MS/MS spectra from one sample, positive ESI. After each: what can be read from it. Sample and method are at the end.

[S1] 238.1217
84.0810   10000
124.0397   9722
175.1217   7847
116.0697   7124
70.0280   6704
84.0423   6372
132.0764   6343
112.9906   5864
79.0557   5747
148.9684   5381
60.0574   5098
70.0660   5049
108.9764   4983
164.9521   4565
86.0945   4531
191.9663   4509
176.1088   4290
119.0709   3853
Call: By mass alone: 119.0709 C5H11O3+, 116.0697 C5H10NO2+, 84.0810 C5H10N+, 70.0660 C4H8N+.

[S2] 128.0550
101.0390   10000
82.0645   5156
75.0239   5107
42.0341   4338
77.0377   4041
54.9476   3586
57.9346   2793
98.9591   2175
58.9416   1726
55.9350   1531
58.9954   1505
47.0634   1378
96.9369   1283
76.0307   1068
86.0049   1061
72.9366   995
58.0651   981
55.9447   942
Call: By mass alone: 58.0651 C3H8N+, 42.0341 C2H4N+.

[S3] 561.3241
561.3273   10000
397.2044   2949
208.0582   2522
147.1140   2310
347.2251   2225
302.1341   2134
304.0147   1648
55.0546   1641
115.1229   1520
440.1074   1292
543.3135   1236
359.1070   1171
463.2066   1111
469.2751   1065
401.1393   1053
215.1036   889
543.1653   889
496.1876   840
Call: Ion formula probably C24H45N6O9+.
Peaks:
55.0546 C4H7+
115.1229 C6H15N2+
302.1341 C12H20N3O6+
304.0147 C7H6N5O9+
359.1070 C14H19N2O9+
397.2044 C13H29N6O8+
401.1393 C16H23N3O9+•
469.2751 C21H37N6O6+ (loss of C3H8O3)
543.3135 C24H43N6O8+ (loss of H2O)
561.3273 precursor

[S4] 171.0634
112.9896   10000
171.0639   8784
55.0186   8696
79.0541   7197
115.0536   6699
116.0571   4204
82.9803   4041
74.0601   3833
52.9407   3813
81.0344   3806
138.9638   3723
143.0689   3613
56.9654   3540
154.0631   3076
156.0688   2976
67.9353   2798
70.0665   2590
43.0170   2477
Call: Losses from the precursor: CO to 143.0689. By mass alone: 79.0541 C6H7+, 43.0170 C2H3O+.

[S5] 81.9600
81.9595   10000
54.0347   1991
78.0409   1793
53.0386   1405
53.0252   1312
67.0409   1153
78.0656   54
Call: Unknown.

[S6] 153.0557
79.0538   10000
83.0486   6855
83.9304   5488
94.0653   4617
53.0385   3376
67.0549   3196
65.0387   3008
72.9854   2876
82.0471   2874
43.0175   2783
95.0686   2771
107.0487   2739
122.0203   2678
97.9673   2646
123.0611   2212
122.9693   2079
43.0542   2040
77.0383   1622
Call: Ion formula probably C8H9O3+.

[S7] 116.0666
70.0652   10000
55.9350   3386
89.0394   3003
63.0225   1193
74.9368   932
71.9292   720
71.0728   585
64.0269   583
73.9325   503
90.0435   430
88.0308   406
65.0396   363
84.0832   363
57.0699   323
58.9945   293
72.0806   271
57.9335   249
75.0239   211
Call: Unknown.

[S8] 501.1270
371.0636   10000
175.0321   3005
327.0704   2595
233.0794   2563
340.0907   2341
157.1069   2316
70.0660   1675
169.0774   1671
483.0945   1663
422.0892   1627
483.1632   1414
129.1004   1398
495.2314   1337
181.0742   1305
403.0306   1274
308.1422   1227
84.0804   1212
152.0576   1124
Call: By mass alone: 84.0804 C5H10N+, 70.0660 C4H8N+.

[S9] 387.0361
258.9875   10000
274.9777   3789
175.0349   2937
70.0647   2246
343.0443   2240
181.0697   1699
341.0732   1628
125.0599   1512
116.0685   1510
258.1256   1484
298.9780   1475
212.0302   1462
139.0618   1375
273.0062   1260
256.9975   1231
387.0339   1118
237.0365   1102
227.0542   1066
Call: Losses from the precursor: CO2 to 343.0443. By mass alone: 70.0647 C4H8N+.

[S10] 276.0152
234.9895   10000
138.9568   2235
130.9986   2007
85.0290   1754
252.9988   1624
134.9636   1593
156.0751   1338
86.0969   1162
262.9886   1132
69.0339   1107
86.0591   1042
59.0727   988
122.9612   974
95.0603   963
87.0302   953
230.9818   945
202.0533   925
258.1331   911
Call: By mass alone: 86.0591 C4H8NO+, 69.0339 C4H5O+.

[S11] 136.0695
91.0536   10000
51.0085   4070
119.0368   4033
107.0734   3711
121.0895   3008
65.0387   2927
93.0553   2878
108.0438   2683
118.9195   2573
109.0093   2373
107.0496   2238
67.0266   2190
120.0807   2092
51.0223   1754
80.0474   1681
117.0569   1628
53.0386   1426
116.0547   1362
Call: Unassigned.

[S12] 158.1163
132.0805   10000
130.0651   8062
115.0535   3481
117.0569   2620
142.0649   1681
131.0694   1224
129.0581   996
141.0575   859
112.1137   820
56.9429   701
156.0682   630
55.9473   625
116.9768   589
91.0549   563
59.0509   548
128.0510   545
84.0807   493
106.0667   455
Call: No annotation.

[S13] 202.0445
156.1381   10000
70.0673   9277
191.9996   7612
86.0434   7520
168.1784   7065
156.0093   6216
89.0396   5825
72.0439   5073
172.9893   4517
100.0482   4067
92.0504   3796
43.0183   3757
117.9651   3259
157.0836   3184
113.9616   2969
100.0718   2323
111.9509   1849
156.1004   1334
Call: By mass alone: 89.0396 C7H5+, 72.0439 C3H6NO+, 43.0183 C2H3O+.

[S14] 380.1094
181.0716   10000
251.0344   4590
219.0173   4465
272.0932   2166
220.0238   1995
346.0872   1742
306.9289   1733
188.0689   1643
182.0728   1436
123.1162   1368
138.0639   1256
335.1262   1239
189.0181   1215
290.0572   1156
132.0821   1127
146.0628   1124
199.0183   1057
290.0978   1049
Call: By mass alone: 123.1162 C9H15+.

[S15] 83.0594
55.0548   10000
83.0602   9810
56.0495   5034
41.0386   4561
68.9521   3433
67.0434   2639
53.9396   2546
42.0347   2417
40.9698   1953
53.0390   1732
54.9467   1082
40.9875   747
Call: Ion C4H7N2+, likely [M+H]+ of C4H6N2; structure open.

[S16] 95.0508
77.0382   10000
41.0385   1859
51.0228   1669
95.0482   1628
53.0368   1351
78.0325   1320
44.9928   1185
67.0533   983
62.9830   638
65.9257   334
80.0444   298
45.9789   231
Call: Ion C6H7O+, likely [M+H]+ of C6H6O; structure open.
Peaks:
41.0385 C3H5+ (loss of C3H2O)
51.0228 C4H3+ (loss of C2H4O)
67.0533 C5H7+ (loss of CO)
77.0382 C6H5+ (loss of H2O)
95.0482 precursor
Chance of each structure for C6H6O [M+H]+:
Phenol, Oc1ccccc1 (34%)
other (66%)

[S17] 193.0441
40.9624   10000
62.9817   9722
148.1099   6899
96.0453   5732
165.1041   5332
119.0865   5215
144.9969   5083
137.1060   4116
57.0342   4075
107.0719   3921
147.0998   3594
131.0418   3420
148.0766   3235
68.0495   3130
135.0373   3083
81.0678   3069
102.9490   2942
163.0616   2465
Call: By mass alone: 68.0495 C4H6N+.

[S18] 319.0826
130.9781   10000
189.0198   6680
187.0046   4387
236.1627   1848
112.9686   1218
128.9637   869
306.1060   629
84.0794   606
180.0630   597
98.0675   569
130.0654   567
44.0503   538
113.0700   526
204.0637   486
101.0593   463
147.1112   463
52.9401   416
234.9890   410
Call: By mass alone: 130.0654 C9H8N+, 44.0503 C2H6N+.

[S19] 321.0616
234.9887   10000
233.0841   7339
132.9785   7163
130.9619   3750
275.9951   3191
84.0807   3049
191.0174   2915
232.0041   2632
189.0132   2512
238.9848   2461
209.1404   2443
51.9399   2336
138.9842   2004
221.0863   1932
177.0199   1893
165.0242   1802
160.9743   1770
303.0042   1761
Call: By mass alone: 84.0807 C5H10N+.

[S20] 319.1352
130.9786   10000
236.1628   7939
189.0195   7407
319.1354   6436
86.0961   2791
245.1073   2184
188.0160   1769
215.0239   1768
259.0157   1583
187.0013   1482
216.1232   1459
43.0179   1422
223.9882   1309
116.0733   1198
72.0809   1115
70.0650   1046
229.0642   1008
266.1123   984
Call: By mass alone: 86.0961 C5H12N+, 72.0809 C4H10N+, 70.0650 C4H8N+, 43.0179 C2H3O+.

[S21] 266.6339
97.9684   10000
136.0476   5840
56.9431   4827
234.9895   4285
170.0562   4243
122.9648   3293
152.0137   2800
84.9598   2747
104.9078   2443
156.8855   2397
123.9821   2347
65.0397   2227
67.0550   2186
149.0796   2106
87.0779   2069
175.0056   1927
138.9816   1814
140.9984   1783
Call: By mass alone: 65.0397 C5H5+.

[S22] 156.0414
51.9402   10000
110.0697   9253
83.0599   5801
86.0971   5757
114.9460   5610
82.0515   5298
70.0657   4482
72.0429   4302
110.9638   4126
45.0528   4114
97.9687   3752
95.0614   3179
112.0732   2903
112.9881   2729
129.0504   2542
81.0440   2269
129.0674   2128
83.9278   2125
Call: No confident match or formula.

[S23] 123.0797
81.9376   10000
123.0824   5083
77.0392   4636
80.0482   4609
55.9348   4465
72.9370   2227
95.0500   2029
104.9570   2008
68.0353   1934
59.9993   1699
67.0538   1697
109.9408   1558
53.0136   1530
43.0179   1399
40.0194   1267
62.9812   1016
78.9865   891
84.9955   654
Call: By mass alone: 95.0500 C6H7O+, 77.0392 C6H5+, 67.0538 C5H7+, 53.0136 C2HN2+, 43.0179 C2H3O+.

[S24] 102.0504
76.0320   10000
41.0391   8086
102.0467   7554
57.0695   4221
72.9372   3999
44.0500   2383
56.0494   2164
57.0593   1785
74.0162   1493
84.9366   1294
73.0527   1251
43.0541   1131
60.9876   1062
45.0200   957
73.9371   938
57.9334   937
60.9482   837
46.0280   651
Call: By mass alone: 57.0695 C4H9+, 43.0541 C3H7+, 41.0391 C3H5+.

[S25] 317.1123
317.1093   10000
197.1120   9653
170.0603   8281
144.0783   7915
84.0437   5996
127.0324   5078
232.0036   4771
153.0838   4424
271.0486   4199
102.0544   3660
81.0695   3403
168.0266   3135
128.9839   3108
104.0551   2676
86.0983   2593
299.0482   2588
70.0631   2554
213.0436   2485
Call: By mass alone: 102.0544 C4H8NO2+, 81.0695 C6H9+.

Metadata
Organism: Homo sapiens
Instrument: 6545 Q-TOF LC/MS
Study: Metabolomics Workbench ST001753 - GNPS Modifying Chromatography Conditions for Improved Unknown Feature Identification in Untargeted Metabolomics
